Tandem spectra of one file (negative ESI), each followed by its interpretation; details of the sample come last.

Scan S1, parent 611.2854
78.9580 393
96.9686 77
152.9952 509 C3H6O5P-
195.1389 137 C12H19O2-
223.0014 50 C6H8O7P-
241.0120 194 C6H10O8P-
277.2173 124 C18H29O2-
295.2285 441 C18H31O3-
315.0492 59 C9H16O10P-
611.2850 999 precursor
Call: Likely the lipid PI 18:1 (C27H49O13P, [M-H]-). (p = 0.72). CE 27.5.

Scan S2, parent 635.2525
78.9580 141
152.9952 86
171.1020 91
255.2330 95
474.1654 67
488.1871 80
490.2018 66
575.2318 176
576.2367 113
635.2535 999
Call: Losses from the precursor: C2H4O2 to 575.2318. No formula scored well. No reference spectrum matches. CE 27.5.

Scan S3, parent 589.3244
59.0126 225
71.0126 77
89.0234 59
101.0234 66
235.1706 460 C15H23O2-
253.0933 475 C9H17O8-
275.2022 792 C18H27O2-
276.2057 80
293.2130 999 C18H29O3-
294.2162 104
Call: A weak lead: MGMG 19:3;O, C28H48O10, [M+HCOO]-. (p = 0.53). CE 27.5.

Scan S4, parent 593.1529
151.0032 26
227.0350 243 C13H7O4-
229.0508 90 C13H9O4-
255.0303 425
256.0358 62
257.0458 57 C14H9O5-
284.0333 545 C15H8O6-•
285.0408 787 C15H9O6-
286.0444 65
593.1524 999 precursor
Call: [M-H]- of C27H30O15; a weak lead is kaempferol-3-O-rutinoside, CC1OC(OCC2OC(Oc3c(-c4ccc(O)cc4)oc4cc(O)cc(O)c4c3=O)C(O)C(O)C2O)C(O)C(O)C1O or something close to it. Class: Flavonoids. (p = 0.67). CE 27.5.
Structure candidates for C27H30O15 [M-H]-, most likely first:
- kaempferol-3-O-rutinoside, CC1OC(OCC2OC(Oc3c(-c4ccc(O)cc4)oc4cc(O)cc(O)c4c3=O)C(O)C(O)C2O)C(O)C(O)C1O 0.67
- Kaempferol-3-O-glucoside-3''-rhamnoside, CC1OC(OC2C(O)C(CO)OC(Oc3c(-c4ccc(O)cc4)oc4cc(O)cc(O)c4c3=O)C2O)C(O)C(O)C1O 0.03
- Kaempferol-7-O-neohesperidoside, CC1OC(OC2C(Oc3c(-c4ccc(O)cc4)oc4cc(O)cc(O)c4c3=O)OC(CO)C(O)C2O)C(O)C(O)C1O 0.03
- not listed 0.27

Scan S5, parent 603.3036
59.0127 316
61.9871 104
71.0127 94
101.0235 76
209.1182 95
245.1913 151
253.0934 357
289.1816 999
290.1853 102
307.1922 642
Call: Tentative formulas, best first: C30H43N4O9- (score 0.10, explains 95%). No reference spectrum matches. CE 27.5.

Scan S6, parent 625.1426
151.0031 267
178.9982 126
255.0303 181
271.0254 370
299.0203 64
300.0281 750 C15H8O7-•
301.0356 981 C15H9O7-
302.0392 75
463.0893 999 C21H19O12-
464.0919 112
Call: [M-H]- of C27H30O17; a weak lead is q-Gal-glu, O=c1c(OC2OC(CO)C(O)C(O)C2O)c(-c2ccc(O)c(O)c2)oc2cc(OC3OC(CO)C(O)C(O)C3O)cc(O)c12 or something close to it. Class: Flavonoids. (p = 0.61). CE 27.5.
Structure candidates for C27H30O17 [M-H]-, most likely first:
- q-Gal-glu, O=c1c(OC2OC(CO)C(O)C(O)C2O)c(-c2ccc(O)c(O)c2)oc2cc(OC3OC(CO)C(O)C(O)C3O)cc(O)c12 0.61
- COC1OC(Oc2cc(O)c3c(=O)c(OC4OC(CO)C(O)C(O)C4O)c(-c4ccc(O)c(O)c4)oc3c2)C(O)C(O)C1O 0.04
- not listed 0.35

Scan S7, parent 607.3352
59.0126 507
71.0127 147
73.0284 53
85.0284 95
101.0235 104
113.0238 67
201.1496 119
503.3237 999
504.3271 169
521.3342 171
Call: Tentative formulas, best first: C30H47N4O9- (score 0.15, explains 87%). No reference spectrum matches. CE 27.5.

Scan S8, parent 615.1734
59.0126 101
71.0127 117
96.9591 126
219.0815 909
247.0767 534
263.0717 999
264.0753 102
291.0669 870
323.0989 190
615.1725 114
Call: Losses from the precursor: C12H20O10 to 291.0669. Tentative formulas, best first: C31H27N4O10- (score 0.14, explains 89%). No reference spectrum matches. CE 27.5.

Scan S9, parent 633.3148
59.0127 235
71.0127 290
89.0234 135
101.0235 173
171.1022 456 C9H15O3-
291.1972 204 C18H27O3-
309.2077 236 C18H29O4-
471.2613 178 C24H39O9-
589.2305 120
633.3146 999 precursor
Call: Ion C30H49O14-, likely [M-H]- of C30H50O14; structure open. (p = 0.90). CE 27.5.

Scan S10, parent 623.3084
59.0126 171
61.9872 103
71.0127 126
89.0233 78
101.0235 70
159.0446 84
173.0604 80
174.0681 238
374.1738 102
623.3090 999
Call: Tentative formulas, best first: C33H43N4O8- (score 0.11, explains 83%). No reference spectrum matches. CE 27.5.

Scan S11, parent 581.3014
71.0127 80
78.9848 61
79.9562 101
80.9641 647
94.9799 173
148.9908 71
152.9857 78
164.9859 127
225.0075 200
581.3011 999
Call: Best ion formula, uncertain: C27H49O11S-. This spectrum alone may not be enough to confirm it. CE 27.5.

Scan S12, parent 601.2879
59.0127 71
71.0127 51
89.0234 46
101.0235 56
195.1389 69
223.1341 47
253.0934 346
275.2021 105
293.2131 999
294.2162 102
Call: Tentative formulas, best first: C30H41N4O9- (score 0.10, explains 97%). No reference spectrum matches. CE 27.5.

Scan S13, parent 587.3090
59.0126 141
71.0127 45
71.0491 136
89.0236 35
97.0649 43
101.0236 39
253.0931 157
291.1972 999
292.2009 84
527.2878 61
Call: Tentative formulas, best first: C30H43N4O8- (score 0.15, explains 97%). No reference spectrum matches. CE 27.5.

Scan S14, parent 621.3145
59.0127 24
185.1181 65 C10H17O3-
215.1286 20
355.2499 37
373.2603 999 C20H37O6-
374.2636 96
415.2707 22
Call: Ion C29H49O14-, likely [M-H]- of C29H50O14; structure open. (p = 0.72). CE 27.5.

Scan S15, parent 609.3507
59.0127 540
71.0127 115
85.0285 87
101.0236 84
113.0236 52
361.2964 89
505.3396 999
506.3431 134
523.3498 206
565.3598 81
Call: Tentative formulas, best first: C30H49N4O9- (score 0.10, explains 89%). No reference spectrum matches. CE 27.5.

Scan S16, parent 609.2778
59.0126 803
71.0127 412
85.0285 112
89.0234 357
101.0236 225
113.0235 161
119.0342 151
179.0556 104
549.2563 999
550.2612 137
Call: Losses from the precursor: C2H4O2 to 549.2563. Tentative formulas, best first: C28H41N4O11- (score 0.09, explains 92%). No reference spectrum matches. CE 27.5.

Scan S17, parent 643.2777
67.0178 44
93.0336 289
111.0442 44
135.0444 293
137.0235 52
155.0344 46
173.0451 999 C7H9O5-
179.0346 168 C9H7O4-
469.2235 66 C27H33O7-
643.2781 100 precursor
Call: Best ion formula, uncertain: C34H43O12-. (p = 0.81). CE 27.5.

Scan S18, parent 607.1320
151.0032 120
243.0298 102 C13H7O5-
255.0302 291
271.0253 605
300.0279 999 C15H8O7-•
301.0352 480 C15H9O7-
463.0892 679 C21H19O12-
505.0997 515 C23H21O13-
545.1301 141 C26H25O13- (CH2O3 lost)
607.1312 326 precursor
Call: [M-H]- of C27H28O16; a weak lead is CC(O)(CC(=O)O)CC(=O)OCC1OC(Oc2c(-c3ccc(O)c(O)c3)oc3cc(O)cc(O)c3c2=O)C(O)C(O)C1O or something close to it. Class: Flavonoids. (p = 0.52). CE 27.5.
Structure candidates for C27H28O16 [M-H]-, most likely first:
- CC(O)(CC(=O)O)CC(=O)OCC1OC(Oc2c(-c3ccc(O)c(O)c3)oc3cc(O)cc(O)c3c2=O)C(O)C(O)C1O 0.29
- not listed 0.71

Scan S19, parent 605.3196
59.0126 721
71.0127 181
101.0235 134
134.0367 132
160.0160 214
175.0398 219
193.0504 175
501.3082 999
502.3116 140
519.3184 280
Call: Tentative formulas, best first: C30H45N4O9- (score 0.18, explains 92%). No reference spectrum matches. CE 27.5.

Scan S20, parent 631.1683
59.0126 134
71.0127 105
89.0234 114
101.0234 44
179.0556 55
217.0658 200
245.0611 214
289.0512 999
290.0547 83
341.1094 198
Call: Tentative formulas, best first: C31H27N4O11- (score 0.09, explains 96%). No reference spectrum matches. CE 27.5.

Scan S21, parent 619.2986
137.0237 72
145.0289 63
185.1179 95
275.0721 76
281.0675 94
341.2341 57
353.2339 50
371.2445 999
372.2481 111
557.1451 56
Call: Tentative formulas, best first: C30H43N4O10- (score 0.09, explains 92%). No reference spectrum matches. CE 27.5.

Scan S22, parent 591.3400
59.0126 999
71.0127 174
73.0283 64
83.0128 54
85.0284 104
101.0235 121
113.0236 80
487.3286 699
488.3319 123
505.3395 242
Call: Losses from the precursor: C3H2O3 to 505.3395. Tentative formulas, best first: C30H47N4O8- (score 0.10, explains 86%). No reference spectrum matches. CE 27.5.

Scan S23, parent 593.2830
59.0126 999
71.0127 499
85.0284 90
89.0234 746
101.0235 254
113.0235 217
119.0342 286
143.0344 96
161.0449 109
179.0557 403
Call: Tentative formulas, best first: C28H41N4O10- (score 0.10, explains 95%). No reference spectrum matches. CE 27.5.

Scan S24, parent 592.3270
59.0126 282
61.9872 76
78.9579 141
195.1387 130 C12H19O2-
223.1338 90 C13H19O3-
275.2020 63 C18H27O2-
293.2129 896 C18H29O3-
294.2163 88
518.2897 999 C25H45NO8P- (C3H6O2 lost)
519.2930 148
Call: A weak lead: LPC 18:3;O, C26H48NO8P, [M+CH3COO]-. (p = 0.73). CE 27.5.

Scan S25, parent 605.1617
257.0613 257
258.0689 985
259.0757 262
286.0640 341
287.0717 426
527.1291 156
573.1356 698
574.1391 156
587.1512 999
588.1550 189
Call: Losses from the precursor: H2O to 587.1512, CH4O to 573.1356. No formula scored well. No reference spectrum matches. CE 27.5.

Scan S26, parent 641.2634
122.0604 405 C5H6N4-•
152.0711 513
213.1034 321 C13H13N2O-
285.1251 702 C16H17N2O3-
309.2079 219
313.1791 235
358.1566 220 C22H20N3O2-
565.2466 859 C33H33N4O5- (C2H4O3 lost)
609.2366 999 C34H33N4O7- (CH4O lost)
641.2633 257 precursor
Call: [M-H]- of C35H38N4O8; a weak lead is Ep-PxB-6, C=CC1=C(C)C(=Cc2[nH]c(C3c4[nH]c(Cc5[nH]c(C=O)c(C)c5CCO)c(C)c4C(=O)C3C(=O)OC)c(CCC(=O)O)c2C)NC1=O or something close to it. Class: Tetrapyrroles and derivatives. (p = 0.59). CE 27.5.
Structure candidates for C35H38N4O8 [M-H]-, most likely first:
- Ep-PxB-6, C=CC1=C(C)C(=Cc2[nH]c(C3c4[nH]c(Cc5[nH]c(C=O)c(C)c5CCO)c(C)c4C(=O)C3C(=O)OC)c(CCC(=O)O)c2C)NC1=O 0.26
- not listed 0.74

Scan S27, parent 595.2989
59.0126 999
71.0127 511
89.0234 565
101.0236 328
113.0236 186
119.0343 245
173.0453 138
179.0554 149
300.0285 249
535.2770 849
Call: Tentative formulas, best first: C28H43N4O10- (score 0.12, explains 88%). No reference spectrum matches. CE 27.5.

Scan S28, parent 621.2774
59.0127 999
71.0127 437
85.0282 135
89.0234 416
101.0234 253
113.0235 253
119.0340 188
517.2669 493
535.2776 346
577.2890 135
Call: Losses from the precursor: CO2 to 577.2890, C3H2O3 to 535.2776. No formula scored well. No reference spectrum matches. CE 27.5.

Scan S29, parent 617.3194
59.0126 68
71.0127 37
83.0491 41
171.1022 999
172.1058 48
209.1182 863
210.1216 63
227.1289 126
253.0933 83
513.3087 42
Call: Tentative formulas, best first: C31H45N4O9- (score 0.15, explains 91%). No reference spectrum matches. CE 27.5.

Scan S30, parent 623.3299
59.0126 25
185.1180 21
357.2655 49 C20H37O5-
373.2602 20
375.2758 999 C20H39O6-
376.2792 120
417.2859 20
Call: Ion C29H51O14-, likely [M-H]- of C29H52O14; structure open. (p = 0.82). CE 27.5.

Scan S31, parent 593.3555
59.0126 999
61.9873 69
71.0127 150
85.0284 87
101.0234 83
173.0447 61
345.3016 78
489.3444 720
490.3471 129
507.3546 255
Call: Losses from the precursor: C3H2O3 to 507.3546. Tentative formulas, best first: C30H49N4O8- (score 0.10, explains 84%). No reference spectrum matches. CE 27.5.

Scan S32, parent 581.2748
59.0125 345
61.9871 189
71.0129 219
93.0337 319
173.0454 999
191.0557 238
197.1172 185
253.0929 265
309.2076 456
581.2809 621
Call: Tentative formulas, best first: C27H42N4O8P- (score 0.26, explains 74%). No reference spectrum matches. CE 27.5.

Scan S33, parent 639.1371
151.0032 123
243.0302 129 C13H7O5-
245.0621 144 C17H9O2-
255.0305 285
271.0254 615
289.0513 830
300.0282 999 C15H8O7-•
301.0354 480 C15H9O7-
463.0894 415 C21H19O12-
639.1371 640 precursor
Call: [M-H]- of C31H28O15; a weak lead is Quercetin-3-O-(6"-feruloyl)-.beta.-galactopyranoside, COc1cc(C=CC(=O)OCC2OC(Oc3c(-c4ccc(O)c(O)c4)oc4cc(O)cc(O)c4c3=O)C(O)C(O)C2O)ccc1O or something close to it. Class: Flavonoids. (p = 0.52). CE 27.5.
Structure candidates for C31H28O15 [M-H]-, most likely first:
- Quercetin-3-O-(6"-feruloyl)-.beta.-galactopyranoside, COc1cc(C=CC(=O)OCC2OC(Oc3c(-c4ccc(O)c(O)c4)oc4cc(O)cc(O)c4c3=O)C(O)C(O)C2O)ccc1O 0.38
- COc1ccc(C=CC(=O)OCC2OC(Oc3c(-c4ccc(O)c(O)c4)oc4cc(O)cc(O)c4c3=O)C(O)C(O)C2O)cc1O (in silico) 0.03
- not listed 0.59

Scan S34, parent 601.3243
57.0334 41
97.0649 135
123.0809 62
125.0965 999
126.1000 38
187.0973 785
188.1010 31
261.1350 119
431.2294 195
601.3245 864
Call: Tentative formulas, best first: C31H45N4O8- (score 0.11, explains 89%). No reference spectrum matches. CE 27.5.

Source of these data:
Species named by the depositors: Musa balbisiana
MS platform: Q Exactive
Project: Reference metabolome of Musa balbisiana, several tissues, redundant spectra removed
